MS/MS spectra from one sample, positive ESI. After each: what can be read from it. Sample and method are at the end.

{"SpectrumId": 1, "PrecMz": 800.6108, "CollisionEnergy": 20, "moz": [184.0750, 185.0728, 185.0827, 800.6088], "height": [100.0, 2.0, 3.6, 24.7], "ion": ["C12H10NO+", "", "", "C45H87NO8P+ (precursor)"]}
-> Likely formula C45H86NO8P ([M+H]+, ion C45H87NO8P+). RT = 294 s

{"SpectrumId": 2, "PrecMz": 680.4776, "CollisionEnergy": 20, "moz": [217.1985, 327.0828, 347.8936, 383.1387, 383.1581, 384.1527, 439.2019, 440.2134, 441.2193, 477.4439, 495.2651, 496.2714, 497.2918, 551.3271, 551.3598, 552.3431, 553.3497, 585.4450, 607.3330, 607.3973, 608.3925, 609.3962, 609.4223, 650.5142, 663.4513, 664.3718, 664.4538, 665.4545], "height": [2.1, 4.9, 3.2, 9.2, 3.7, 1.7, 28.6, 3.8, 2.9, 2.8, 100.0, 27.2, 3.1, 43.0, 5.0, 19.4, 10.4, 1.8, 2.3, 21.5, 20.8, 8.7, 3.6, 2.6, 43.9, 2.7, 29.1, 2.4], "ion": ["", "", "", "C22H24O4P+", "", "", "C26H32O4P+", "", "", "", "C30H40O4P+", "", "", "C34H48O4P+", "", "", "", "", "", "", "", "", "", "", "C42H64O4P+ (loss of NH3)", "", "", ""]}
-> [M+NH4]+ of C42H63O4P, probably Tris(2,4-di-tert-butylphenyl)phosphate, CC(C)(C)c1ccc(OP(=O)(Oc2ccc(C(C)(C)C)cc2C(C)(C)C)Oc2ccc(C(C)(C)C)cc2C(C)(C)C)c(C(C)(C)C)c1. Likely class: Organic phosphoric acids and derivatives. RT = 307 s.
Structure candidates for C42H63O4P [M+NH4]+, most likely first: Tris(2,4-di-tert-butylphenyl)phosphate, CC(C)(C)c1ccc(OP(=O)(Oc2ccc(C(C)(C)C)cc2C(C)(C)C)Oc2ccc(C(C)(C)C)cc2C(C)(C)C)c(C(C)(C)C)c1 (77%); something else (23%)

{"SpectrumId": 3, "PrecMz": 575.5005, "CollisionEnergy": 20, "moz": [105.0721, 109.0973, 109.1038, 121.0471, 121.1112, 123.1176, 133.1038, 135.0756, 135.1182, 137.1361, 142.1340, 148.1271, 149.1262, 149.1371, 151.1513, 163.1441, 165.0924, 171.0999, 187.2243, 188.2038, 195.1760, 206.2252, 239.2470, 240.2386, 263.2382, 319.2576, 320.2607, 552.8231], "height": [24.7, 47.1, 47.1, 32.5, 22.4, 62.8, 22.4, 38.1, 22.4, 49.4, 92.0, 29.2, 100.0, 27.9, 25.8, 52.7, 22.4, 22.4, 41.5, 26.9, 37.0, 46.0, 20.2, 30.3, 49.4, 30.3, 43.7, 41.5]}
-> Ion formula probably C37H67O4+. A better scan would help confirm this. RT = 310 s

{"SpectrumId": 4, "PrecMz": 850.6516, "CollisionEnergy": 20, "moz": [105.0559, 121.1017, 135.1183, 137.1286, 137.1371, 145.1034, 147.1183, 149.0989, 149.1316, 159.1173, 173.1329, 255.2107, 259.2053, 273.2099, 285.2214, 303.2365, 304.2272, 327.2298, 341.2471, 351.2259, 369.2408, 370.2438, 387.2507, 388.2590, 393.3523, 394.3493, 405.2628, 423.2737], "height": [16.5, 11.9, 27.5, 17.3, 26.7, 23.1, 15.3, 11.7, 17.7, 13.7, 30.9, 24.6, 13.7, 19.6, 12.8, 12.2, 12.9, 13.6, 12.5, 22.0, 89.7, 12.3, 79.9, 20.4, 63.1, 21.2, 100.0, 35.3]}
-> Fragments with one fitting formula: 173.1329 C13H17+, 159.1173 C12H15+, 149.1316 C11H17+. No formula scored well. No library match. RT = 310 s

{"SpectrumId": 5, "PrecMz": 885.5517, "CollisionEnergy": 20, "moz": [473.1847, 519.2324, 519.2507, 547.2341, 548.2382, 549.2422, 575.2313, 579.2626, 580.2531, 580.2820, 581.2755, 606.2451, 607.1636, 607.2549, 608.2599, 609.2690, 857.5409, 857.5820, 858.5089, 858.5453, 858.5740, 859.5761, 885.5514], "height": [1.4, 2.6, 1.4, 81.0, 29.6, 5.1, 1.3, 10.2, 1.7, 1.4, 3.4, 16.0, 3.1, 100.0, 36.3, 5.4, 4.6, 3.3, 1.6, 2.0, 2.3, 1.5, 88.3], "ion": ["", "", "", "C33H31N4O4+", "", "", "", "C34H35N4O5+", "", "", "", "C35H34N4O6+•", "", "C35H35N4O6+", "", "C35H37N4O6+", "", "", "", "", "", "", "C55H73N4O6+ (precursor)"]}
-> Likely formula C55H72N4O6 ([M+H]+, ion C55H73N4O6+). Likely class: Tetrapyrroles and derivatives. RT = 311 s.
Structure candidates for C55H72N4O6 [M+H]+, most likely first: C=CC1=C(C)C2=NC1=CC1=NC(=C(CC)C1=CO)C=c1[nH]c3c(c1C)C(=O)C(C(=O)OC)C=3C1=NC(=C2)C(C)C1CCC(=O)OCC=C(C)CCCC(C)CCCC(C)CCCC(C)C (30%); C=CC1=C(C)C2=NC1=CC1=NC(=CC3=NC4=C(C5=NC(=C2)C(C)C5CCC(=O)OCC=C(C)CCCC(C)CCCC(C)CCCC(C)C)C(O)(C(=O)OC)C(=O)C4=C3C)C(CC)=C1C (7%); C=CC1=C2C=C3N=C(C=c4[nH]c5c(c4C)C(=O)C(C(=O)OC)C=5C4=NC(=CC(=N2)C1=CO)C(C)C4CCC(=O)OCC=C(C)CCCC(C)CCCC(C)CCCC(C)C)C(CC)=C3C (4%); something else (59%)

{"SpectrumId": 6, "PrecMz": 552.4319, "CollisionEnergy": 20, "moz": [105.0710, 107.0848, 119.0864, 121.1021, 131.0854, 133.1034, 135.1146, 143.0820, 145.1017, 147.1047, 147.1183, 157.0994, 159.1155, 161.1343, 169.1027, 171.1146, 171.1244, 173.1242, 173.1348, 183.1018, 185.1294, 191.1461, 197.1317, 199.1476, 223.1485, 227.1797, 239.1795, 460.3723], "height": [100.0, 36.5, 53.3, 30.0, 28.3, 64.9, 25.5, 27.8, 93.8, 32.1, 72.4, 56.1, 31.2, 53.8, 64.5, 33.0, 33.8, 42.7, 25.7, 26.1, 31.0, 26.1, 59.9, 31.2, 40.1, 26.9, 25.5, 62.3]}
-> Fragments with one fitting formula: 145.1017 C11H13+, 131.0854 C10H11+, 119.0864 C9H11+, 107.0848 C8H11+. No formula scored well. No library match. RT = 321 s

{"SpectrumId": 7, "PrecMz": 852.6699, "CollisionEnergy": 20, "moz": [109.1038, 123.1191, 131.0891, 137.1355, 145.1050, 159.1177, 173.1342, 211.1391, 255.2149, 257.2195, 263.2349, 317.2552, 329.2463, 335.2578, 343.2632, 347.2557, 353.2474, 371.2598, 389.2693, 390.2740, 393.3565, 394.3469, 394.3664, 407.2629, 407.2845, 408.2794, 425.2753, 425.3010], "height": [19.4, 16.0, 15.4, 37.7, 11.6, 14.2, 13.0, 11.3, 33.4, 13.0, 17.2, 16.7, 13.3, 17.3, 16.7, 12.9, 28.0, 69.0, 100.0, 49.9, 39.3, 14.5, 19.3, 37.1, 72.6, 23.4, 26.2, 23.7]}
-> The ion is C53H90NO7+. A better scan would help confirm this. RT = 327 s

{"SpectrumId": 8, "PrecMz": 826.6761, "CollisionEnergy": 20, "moz": [137.1302, 184.0725, 245.2249, 250.2521, 262.2527, 262.3147, 263.2564, 264.2663, 280.2629, 384.3835, 616.6119, 628.6053, 629.5873, 629.6124, 630.5998, 630.6302, 631.6307, 646.5637, 646.6149, 647.6209, 648.5981, 648.6377, 666.6555, 808.6240, 808.6711, 809.6779, 810.6463, 810.6932], "height": [3.0, 29.4, 4.6, 8.2, 100.0, 3.6, 19.4, 2.7, 6.6, 6.7, 3.9, 39.2, 7.2, 25.0, 8.6, 5.8, 2.7, 4.7, 25.4, 17.2, 4.9, 7.5, 15.6, 4.1, 32.9, 29.8, 3.5, 2.7], "ion": ["", "C9H12O4+•", "C18H29+", "C17H32N+", "C18H32N+", "", "", "", "C18H34NO+", "C24H50NO2+", "", "C42H78NO2+", "C42H77O3+", "C42H79NO2+•", "", "", "", "C37H76NO7+", "C42H80NO3+", "", "", "", "C46H84NO+", "", "C48H90NO8+ (loss of H2O)", "C48H91NO8+•", "", ""]}
-> A weak lead: HexCer 42:2;O3, C48H91NO9, [M+H]+. RT = 327 s

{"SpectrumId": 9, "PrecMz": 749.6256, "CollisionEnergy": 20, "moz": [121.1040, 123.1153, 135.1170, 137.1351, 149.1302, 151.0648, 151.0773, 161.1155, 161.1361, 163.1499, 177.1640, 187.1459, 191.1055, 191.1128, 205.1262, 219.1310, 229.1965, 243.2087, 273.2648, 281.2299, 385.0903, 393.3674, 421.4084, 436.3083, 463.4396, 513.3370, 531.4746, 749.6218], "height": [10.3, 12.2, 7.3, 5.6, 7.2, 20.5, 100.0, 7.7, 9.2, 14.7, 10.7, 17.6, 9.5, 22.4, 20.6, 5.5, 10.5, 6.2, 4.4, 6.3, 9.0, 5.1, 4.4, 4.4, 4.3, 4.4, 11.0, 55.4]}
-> Ion formula probably C53H81O2+. A better scan would help confirm this. Some main peaks are unassigned, so the spectrum may be mixed. RT = 329 s

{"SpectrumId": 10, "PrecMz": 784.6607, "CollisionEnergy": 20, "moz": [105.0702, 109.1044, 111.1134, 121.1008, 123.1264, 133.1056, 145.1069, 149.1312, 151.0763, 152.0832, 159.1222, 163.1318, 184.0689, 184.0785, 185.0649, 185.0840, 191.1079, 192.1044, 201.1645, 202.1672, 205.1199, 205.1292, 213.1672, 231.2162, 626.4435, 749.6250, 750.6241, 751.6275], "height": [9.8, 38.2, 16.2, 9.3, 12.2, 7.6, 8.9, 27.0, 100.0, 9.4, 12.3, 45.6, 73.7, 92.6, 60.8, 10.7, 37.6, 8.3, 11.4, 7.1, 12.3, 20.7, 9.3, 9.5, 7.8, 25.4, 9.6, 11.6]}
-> Losses from the precursor: H2O + NH3 to 749.6250. Fragments with one fitting formula: 151.0763 C9H11O2+, 105.0702 C8H9+. No formula scored well. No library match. RT = 330 s

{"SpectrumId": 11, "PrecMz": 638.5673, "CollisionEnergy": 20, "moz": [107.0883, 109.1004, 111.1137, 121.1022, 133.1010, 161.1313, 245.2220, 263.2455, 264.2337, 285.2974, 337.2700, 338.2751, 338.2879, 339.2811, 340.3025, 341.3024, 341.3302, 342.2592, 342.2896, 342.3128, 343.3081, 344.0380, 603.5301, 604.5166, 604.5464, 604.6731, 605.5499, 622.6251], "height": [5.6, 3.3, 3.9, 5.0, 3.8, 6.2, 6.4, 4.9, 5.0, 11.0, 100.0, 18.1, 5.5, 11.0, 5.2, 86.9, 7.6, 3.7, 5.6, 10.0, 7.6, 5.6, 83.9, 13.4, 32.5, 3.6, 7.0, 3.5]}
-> The ion is C39H76NO5+. A better scan would help confirm this. RT = 334 s

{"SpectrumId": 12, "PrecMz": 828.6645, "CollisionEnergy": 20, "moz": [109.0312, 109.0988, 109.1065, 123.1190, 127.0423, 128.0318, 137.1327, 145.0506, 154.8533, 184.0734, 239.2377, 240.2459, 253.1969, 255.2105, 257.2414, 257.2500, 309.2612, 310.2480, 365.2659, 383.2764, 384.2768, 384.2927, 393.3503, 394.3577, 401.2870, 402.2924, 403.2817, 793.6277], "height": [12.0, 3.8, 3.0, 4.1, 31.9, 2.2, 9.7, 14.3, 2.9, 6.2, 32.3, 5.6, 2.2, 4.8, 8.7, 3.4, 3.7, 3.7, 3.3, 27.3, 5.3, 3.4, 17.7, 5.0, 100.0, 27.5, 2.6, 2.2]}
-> The ion is C51H90NO7+. A better scan would help confirm this. RT = 341 s

{"SpectrumId": 13, "PrecMz": 854.6833, "CollisionEnergy": 20, "moz": [133.1013, 135.1174, 157.1031, 187.1492, 189.0432, 201.1611, 255.2128, 263.2326, 279.2338, 291.2326, 293.2525, 293.6831, 305.2520, 307.2520, 353.2487, 354.2545, 371.2551, 372.2661, 389.2619, 389.2758, 390.2747, 395.3544, 396.3609, 407.2665, 407.2872, 408.2829, 409.2810, 425.2957], "height": [12.1, 12.6, 12.3, 13.7, 13.4, 10.8, 16.3, 19.5, 17.5, 11.0, 10.9, 16.1, 26.5, 17.0, 17.2, 10.8, 77.2, 16.7, 82.0, 43.9, 30.7, 100.0, 12.3, 67.5, 34.5, 33.5, 11.7, 13.5], "ion": ["C10H13+", "C10H15+", "", "C14H19+", "C10H7NO3+•", "", "", "", "", "C19H31O2+", "", "", "", "C19H33NO2+•", "C24H33O2+", "C24H34O2+•", "", "C24H36O3+•", "", "", "C24H38O4+•", "", "C28H46N+", "C23H37NO5+•", "", "C31H36+•", "C23H39NO5+•", ""]}
-> Ion formula probably C53H92NO7+. A better scan would help confirm this. RT = 350 s

{"SpectrumId": 14, "PrecMz": 684.6468, "CollisionEnergy": 20, "moz": [149.1296, 188.1207, 254.2869, 264.2715, 265.2624, 270.2787, 270.2923, 282.2782, 283.2910, 284.2926, 300.2923, 384.3732, 384.4008, 408.3826, 422.4011, 430.0995, 575.4960, 630.6083, 648.6221, 649.6125, 649.6459, 654.9891, 666.6360, 667.6115, 667.6351, 667.6599, 668.6667, 669.6401], "height": [4.1, 6.3, 3.2, 31.3, 14.3, 4.2, 2.5, 81.0, 6.9, 4.0, 21.3, 7.0, 4.1, 2.7, 3.3, 5.9, 2.5, 5.8, 18.7, 7.6, 9.1, 5.3, 100.0, 10.1, 25.4, 20.1, 2.5, 3.2], "ion": ["", "", "", "", "", "C17H36NO+", "", "C18H36NO+", "", "", "", "", "", "", "", "", "", "", "", "C42H81O4+ (loss of H2O + NH3)", "", "", "C42H84NO4+ (loss of H2O)", "", "", "", "", ""]}
-> Likely formula C42H85NO5 ([M+H]+, ion C42H86NO5+). A better scan would help confirm this. RT = 353 s

{"SpectrumId": 15, "PrecMz": 666.6351, "CollisionEnergy": 20, "moz": [121.1036, 133.1091, 245.2336, 262.2521, 262.2625, 263.2392, 263.2508, 280.2561, 280.2699, 281.2663, 298.2734, 316.2732, 316.2879, 368.3865, 369.3945, 392.3900, 613.6125, 630.5909, 630.6116, 631.6075, 632.6179, 634.6250, 648.6257, 649.5767, 649.6350, 650.6285, 650.6672, 666.6343], "height": [3.8, 3.8, 2.6, 24.9, 7.6, 2.0, 4.7, 13.2, 15.7, 4.1, 25.5, 3.8, 6.6, 13.2, 2.3, 1.9, 1.9, 3.8, 11.4, 2.1, 1.9, 2.3, 100.0, 2.5, 41.1, 9.0, 2.6, 37.9], "ion": ["", "", "", "C18H32N+", "", "", "", "", "", "", "C18H36NO2+", "", "", "C24H50NO+", "", "", "", "", "", "", "", "", "C42H82NO3+ (loss of H2O)", "", "", "", "", "C42H84NO4+ (precursor)"]}
-> A weak lead: Cer 42:1;O3, C42H83NO4, [M+H]+. RT = 357 s

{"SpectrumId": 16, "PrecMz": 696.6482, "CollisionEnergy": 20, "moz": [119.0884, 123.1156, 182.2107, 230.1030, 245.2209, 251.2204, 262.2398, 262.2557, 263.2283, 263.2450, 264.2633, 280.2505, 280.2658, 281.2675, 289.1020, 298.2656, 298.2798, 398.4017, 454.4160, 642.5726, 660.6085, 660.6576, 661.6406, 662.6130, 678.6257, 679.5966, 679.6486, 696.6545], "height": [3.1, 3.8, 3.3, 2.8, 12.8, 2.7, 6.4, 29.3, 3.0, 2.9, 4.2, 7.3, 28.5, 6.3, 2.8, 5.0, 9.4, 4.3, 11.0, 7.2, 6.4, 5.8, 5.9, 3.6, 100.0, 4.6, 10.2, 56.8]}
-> Ion formula probably C43H86NO5+. A better scan would help confirm this. Some main peaks are unassigned, so the spectrum may be mixed. RT = 357 s

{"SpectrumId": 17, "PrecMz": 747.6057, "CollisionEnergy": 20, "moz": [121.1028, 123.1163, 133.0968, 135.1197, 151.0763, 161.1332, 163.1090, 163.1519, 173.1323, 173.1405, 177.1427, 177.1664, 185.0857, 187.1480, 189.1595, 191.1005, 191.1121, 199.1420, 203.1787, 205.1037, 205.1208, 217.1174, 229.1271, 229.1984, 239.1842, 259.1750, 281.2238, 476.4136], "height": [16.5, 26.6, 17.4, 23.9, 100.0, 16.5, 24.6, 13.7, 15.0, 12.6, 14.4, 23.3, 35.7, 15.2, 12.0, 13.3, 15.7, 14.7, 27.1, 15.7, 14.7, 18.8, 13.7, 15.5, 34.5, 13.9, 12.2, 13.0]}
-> Fragments with one fitting formula: 173.1323 C13H17+, 161.1332 C12H17+, 151.0763 C9H11O2+, 133.0968 C5H13N2O2+, 123.1163 C9H15+. No formula scored well. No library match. RT = 364 s

{"SpectrumId": 18, "PrecMz": 830.6804, "CollisionEnergy": 20, "moz": [109.0304, 109.1009, 123.1184, 127.0401, 128.0439, 135.1166, 137.1321, 145.0511, 149.1310, 187.1531, 239.2368, 240.2410, 255.2119, 257.2408, 257.2555, 365.2735, 383.2797, 384.2859, 395.3679, 396.3716, 401.2890, 402.2903, 403.2961, 687.6310, 688.6283, 689.6302, 690.6426, 830.6763], "height": [9.0, 4.3, 4.0, 26.8, 1.7, 2.5, 2.5, 9.0, 2.7, 2.1, 32.0, 6.5, 3.8, 6.7, 3.4, 2.2, 27.9, 6.3, 19.4, 8.2, 100.0, 26.6, 2.7, 24.7, 93.5, 29.6, 5.0, 2.0], "ion": ["", "C8H13+", "", "", "", "", "", "", "", "", "C16H31O+", "", "", "", "", "", "C22H39O5+", "", "C29H47+", "", "C22H41O6+", "", "", "C45H83O4+", "", "", "C44H84NO4+", ""]}
-> Likely formula C51H88O7 ([M+NH4]+, ion C51H92NO7+). Likely class: Steroids and steroid derivatives. RT = 364 s.
Structure candidates for C51H88O7 [M+NH4]+, most likely first: CCCCCCCCCCCCCCCC(=O)OCC1OC(OC2CCC3(C)C(CC=C4C3CCC3(C)C4CCC3C(C)C=CC(CC)C(C)C)C2)C(O)C(O)C1O (19%); something else (81%)

{"SpectrumId": 19, "PrecMz": 856.6969, "CollisionEnergy": 20, "moz": [109.1015, 127.0335, 127.0458, 137.1338, 145.0531, 184.0743, 200.1502, 200.1628, 247.2401, 255.2049, 265.2591, 267.2718, 271.2109, 285.2803, 307.2639, 373.2605, 391.2809, 392.2901, 393.3490, 409.2901, 411.3002, 411.3195, 412.3081, 427.3087, 429.3201, 430.3164, 430.3349, 431.3279], "height": [6.7, 14.5, 11.2, 12.5, 8.7, 7.8, 5.7, 5.7, 9.4, 28.4, 9.0, 16.6, 5.9, 12.8, 8.1, 10.5, 43.2, 13.1, 11.5, 19.0, 15.9, 24.1, 6.7, 13.2, 100.0, 9.2, 9.3, 5.9], "ion": ["C8H13+", "", "", "", "", "", "", "", "", "", "", "", "", "C18H37O2+", "C20H35O2+", "", "", "C24H40O4+•", "", "C31H37+", "C23H41NO5+•", "", "C23H42NO5+", "C27H41NO3+•", "C24H45O6+", "C23H44NO6+", "", ""]}
-> [M+NH4]+ of C53H90O7; a weak lead is CCCCCC=CCC=CCCCCCCCC(=O)OCC1OC(OC2CCC3(C)C(=CCC4C3CCC3(C)C(C(C)CCC(CC)C(C)C)CCC43)C2)C(O)C(O)C1O or something close to it. Likely class: Steroids and steroid derivatives. A better scan would help confirm this. RT = 370 s.
Structure candidates for C53H90O7 [M+NH4]+, most likely first: CCCCCC=CCC=CCCCCCCCC(=O)OCC1OC(OC2CCC3(C)C(=CCC4C3CCC3(C)C(C(C)CCC(CC)C(C)C)CCC43)C2)C(O)C(O)C1O (57%); CCCCCC=CCC=CCCCCCCCC(=O)OC1C(O)C(CO)OC(OC2CCC3(C)C(=CCC4C3CCC3(C)C(C(C)CCC(CC)C(C)C)CCC43)C2)C1O (4%); CCCCCCC=CCC=CCCCCCCCC(=O)OCC1OC(OC2CCC3(C)C(=CCC4C3CCC3(C)C(C(C)CCC(C)C(C)C)CCC43)C2)C(O)C(O)C1O (3%); something else (36%)

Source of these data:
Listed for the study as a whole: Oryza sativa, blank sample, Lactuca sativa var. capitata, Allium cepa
Acquired on: Waters Xevo G2 Q-Tof
This injection: organism: Luffa aegyptiaca; tissue: leaf, stem; growth med: soil (promix and vermiculite); cultivar: Futohetima
Title: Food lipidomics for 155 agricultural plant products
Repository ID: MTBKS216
